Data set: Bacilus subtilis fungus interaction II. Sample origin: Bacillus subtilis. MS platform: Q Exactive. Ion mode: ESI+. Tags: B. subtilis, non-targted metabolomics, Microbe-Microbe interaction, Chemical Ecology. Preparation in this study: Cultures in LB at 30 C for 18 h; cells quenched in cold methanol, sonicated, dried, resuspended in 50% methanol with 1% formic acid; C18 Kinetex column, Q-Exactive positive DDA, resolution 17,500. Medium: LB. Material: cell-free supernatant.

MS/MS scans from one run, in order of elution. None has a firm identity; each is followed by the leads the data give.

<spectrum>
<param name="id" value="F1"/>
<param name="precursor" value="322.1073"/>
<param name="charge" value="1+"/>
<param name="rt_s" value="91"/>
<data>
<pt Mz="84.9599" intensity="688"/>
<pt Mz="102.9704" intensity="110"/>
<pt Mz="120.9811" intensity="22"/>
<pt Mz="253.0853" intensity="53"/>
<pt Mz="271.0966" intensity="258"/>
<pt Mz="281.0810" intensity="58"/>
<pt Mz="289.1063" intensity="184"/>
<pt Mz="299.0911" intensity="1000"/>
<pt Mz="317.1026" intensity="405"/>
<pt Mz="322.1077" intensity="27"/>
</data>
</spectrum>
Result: Likely calcium adduct ion: CaC13H20N3O4+. (p = 0.53)

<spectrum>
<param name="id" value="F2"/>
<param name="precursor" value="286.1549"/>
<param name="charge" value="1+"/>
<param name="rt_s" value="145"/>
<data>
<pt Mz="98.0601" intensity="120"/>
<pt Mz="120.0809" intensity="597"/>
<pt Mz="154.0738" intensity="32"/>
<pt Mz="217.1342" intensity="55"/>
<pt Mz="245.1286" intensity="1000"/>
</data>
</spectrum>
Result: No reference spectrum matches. Formula: undetermined.

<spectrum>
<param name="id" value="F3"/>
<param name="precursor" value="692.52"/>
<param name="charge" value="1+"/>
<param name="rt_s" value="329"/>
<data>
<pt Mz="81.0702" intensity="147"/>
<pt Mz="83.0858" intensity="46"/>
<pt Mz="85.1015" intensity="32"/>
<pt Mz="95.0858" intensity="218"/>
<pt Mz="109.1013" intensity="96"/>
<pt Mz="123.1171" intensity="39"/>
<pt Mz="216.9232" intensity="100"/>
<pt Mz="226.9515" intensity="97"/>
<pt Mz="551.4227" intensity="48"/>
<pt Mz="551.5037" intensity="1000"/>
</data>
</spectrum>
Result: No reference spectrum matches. Formula: undetermined.

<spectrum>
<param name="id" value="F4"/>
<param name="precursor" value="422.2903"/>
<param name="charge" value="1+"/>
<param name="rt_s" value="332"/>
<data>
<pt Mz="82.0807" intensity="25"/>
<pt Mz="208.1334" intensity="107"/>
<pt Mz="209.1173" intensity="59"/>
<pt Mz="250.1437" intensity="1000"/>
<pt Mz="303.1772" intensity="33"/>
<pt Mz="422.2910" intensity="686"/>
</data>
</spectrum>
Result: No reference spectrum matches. Formula: undetermined.
